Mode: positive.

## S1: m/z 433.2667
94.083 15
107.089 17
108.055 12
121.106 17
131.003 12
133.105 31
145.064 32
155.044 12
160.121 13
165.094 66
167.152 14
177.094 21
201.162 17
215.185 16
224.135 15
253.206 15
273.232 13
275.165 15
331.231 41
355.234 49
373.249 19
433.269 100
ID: Precursor loses C2H4O2 to 373.249, C6H12O6 to 253.206. RT = 560 s

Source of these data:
Organism or sample type: Homo sapiens
Instrument: maXis
Study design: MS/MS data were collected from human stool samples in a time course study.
Material: stool
Method: maXis instrument, MS/MS
Data set: Human Stool Study from Human Stool
Accession: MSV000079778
